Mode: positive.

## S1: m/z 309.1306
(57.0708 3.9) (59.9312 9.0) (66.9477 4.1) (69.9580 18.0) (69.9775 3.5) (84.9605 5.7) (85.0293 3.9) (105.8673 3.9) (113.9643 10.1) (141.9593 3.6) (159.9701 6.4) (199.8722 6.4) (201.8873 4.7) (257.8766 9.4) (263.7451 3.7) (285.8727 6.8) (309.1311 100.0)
Fragments with one fitting formula: 85.0293 C4H5O2+, 57.0708 C4H9+. No formula scored well. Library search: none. tR 6.8 min.

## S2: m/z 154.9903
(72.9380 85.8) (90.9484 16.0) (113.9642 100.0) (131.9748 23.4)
Reads as inorganic or metal-containing ion. tR 6.9 min.

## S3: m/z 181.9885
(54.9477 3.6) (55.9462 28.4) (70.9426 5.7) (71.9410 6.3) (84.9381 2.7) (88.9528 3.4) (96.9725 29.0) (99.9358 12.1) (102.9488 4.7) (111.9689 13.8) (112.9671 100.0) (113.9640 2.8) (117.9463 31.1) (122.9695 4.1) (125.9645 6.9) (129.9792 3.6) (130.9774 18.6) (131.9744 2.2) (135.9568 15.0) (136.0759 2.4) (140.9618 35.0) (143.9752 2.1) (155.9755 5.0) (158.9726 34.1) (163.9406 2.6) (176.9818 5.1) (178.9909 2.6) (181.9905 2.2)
Reads as inorganic or metal-containing ion. tR 6.9 min.

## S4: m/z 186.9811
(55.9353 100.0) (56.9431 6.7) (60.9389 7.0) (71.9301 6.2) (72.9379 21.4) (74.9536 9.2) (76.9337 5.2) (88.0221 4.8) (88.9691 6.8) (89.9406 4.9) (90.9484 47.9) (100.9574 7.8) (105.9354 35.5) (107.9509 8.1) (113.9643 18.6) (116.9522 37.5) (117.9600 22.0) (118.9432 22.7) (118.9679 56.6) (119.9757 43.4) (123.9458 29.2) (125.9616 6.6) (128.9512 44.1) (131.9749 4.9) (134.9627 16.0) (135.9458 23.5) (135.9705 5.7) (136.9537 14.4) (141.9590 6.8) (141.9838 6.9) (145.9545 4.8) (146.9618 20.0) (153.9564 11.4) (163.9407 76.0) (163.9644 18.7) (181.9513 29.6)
Reads as inorganic or metal-containing ion. tR 6.9 min.

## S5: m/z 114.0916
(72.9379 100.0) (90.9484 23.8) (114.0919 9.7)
Tentative composition C6H12NO+. A better scan would help confirm this. Some main peaks are unassigned, so the spectrum may be mixed. tR 6.9 min.

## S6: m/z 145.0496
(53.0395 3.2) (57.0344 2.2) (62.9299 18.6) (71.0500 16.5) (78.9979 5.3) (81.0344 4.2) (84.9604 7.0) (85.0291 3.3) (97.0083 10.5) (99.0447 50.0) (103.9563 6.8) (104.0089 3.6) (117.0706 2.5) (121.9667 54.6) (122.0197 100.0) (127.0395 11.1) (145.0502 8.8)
Mass differences fit H2O to 127.0395, CH2O2 to 99.0447, C2H2O3 to 71.0500. Assigned ions: 127.0395 C6H7O3+, 99.0447 C5H7O2+, 81.0344 C5H5O+, 71.0500 C4H7O+. The ion is C6H9O4+. Some main peaks are unassigned, so the spectrum may be mixed. tR 6.9 min.

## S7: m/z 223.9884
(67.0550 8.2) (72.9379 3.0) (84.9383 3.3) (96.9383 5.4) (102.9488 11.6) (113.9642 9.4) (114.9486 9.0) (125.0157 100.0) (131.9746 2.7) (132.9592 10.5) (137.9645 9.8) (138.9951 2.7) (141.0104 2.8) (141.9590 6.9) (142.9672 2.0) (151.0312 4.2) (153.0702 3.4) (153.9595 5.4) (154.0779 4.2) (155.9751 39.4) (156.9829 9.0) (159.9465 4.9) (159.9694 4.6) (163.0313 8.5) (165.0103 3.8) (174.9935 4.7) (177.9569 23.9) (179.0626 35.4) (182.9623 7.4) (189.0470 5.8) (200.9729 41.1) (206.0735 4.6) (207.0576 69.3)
Reads as inorganic or metal-containing ion. A better scan would help confirm this. tR 6.8 min.

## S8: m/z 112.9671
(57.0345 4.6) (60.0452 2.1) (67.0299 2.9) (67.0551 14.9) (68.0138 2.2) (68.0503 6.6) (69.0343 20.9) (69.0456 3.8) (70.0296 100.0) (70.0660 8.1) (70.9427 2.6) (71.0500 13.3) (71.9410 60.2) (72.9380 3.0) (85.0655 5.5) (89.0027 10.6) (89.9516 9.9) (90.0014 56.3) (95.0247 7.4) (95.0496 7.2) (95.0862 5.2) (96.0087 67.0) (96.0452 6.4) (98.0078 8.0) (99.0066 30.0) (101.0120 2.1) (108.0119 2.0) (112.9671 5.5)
No formula scored well. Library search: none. tR 6.9 min.

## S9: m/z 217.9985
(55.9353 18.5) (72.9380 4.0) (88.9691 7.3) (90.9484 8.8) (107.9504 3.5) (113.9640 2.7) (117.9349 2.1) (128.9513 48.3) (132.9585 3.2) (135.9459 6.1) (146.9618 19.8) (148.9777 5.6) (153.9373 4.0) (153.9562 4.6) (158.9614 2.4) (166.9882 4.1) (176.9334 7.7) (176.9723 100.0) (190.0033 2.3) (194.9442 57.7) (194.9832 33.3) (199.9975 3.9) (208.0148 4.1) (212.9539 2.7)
Reads as inorganic or metal-containing ion. tR 6.8 min.

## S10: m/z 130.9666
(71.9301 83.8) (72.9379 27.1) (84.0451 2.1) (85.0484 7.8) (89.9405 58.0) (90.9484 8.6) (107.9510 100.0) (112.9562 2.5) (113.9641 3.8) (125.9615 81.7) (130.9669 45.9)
Reads as inorganic or metal-containing ion. tR 6.8 min.

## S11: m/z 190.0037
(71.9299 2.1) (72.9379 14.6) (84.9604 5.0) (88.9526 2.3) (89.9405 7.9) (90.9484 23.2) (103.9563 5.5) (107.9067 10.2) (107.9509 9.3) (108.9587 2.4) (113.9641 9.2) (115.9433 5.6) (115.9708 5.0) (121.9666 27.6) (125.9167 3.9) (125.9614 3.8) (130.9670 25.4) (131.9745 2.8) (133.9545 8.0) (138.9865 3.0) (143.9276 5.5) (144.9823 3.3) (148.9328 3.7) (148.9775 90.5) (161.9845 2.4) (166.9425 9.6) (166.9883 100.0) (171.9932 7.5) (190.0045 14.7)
Reads as inorganic or metal-containing ion. tR 6.9 min.

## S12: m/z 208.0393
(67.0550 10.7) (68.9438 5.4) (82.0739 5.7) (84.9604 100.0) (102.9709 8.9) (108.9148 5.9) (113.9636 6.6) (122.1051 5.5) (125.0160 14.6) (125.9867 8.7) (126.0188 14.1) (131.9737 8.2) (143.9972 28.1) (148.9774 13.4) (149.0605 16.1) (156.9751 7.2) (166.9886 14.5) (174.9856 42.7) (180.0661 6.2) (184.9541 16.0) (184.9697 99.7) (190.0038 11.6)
Reads as inorganic or metal-containing ion. tR 6.8 min.

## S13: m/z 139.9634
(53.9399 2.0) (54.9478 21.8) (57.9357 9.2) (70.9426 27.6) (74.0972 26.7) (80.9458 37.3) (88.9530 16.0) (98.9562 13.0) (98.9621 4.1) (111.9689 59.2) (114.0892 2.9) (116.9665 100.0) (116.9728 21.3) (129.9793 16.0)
Reads as inorganic or metal-containing ion. tR 6.9 min.

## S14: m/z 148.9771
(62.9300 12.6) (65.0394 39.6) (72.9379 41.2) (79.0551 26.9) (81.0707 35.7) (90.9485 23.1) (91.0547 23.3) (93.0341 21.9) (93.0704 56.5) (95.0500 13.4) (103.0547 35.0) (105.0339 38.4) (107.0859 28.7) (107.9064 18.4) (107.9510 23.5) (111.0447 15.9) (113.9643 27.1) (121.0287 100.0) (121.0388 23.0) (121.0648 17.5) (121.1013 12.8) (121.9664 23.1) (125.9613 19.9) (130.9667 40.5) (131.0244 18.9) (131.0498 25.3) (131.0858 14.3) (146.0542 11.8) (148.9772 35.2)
Reads as inorganic or metal-containing ion. A better scan would help confirm this. tR 6.8 min.

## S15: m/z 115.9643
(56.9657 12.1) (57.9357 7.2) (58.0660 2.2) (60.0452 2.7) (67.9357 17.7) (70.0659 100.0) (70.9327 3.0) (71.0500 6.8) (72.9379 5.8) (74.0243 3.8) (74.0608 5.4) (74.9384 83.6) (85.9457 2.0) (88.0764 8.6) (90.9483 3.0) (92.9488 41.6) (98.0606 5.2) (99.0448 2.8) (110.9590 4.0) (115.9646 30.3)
Probably not a sample metabolite as such: nickel adduct ion, NiC2H4NO+. tR 6.9 min.

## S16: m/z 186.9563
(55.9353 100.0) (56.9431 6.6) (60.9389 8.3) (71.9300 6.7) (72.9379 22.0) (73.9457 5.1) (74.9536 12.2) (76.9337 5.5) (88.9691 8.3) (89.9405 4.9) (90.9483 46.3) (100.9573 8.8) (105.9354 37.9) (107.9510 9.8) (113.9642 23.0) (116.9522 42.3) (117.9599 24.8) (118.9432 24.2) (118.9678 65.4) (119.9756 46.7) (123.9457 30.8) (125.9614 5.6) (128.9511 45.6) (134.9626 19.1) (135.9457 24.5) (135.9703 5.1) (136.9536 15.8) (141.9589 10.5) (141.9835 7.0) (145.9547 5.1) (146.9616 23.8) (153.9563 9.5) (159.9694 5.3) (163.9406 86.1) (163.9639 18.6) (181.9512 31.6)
Reads as inorganic or metal-containing ion. tR 6.9 min.

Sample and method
Sample origin: Mus musculus
Instrument: Q Exactive Plus
Run details: material: lung tissue; treatment: uninfected control; latitude and longitude as deposited: 35.19 N, 97.44 W; method: C8 reverse phase, positive polarity, ddMS2, Q Exactive Plus; extract: methanol-water then dichloromethane-methanol; health: healthy
Study: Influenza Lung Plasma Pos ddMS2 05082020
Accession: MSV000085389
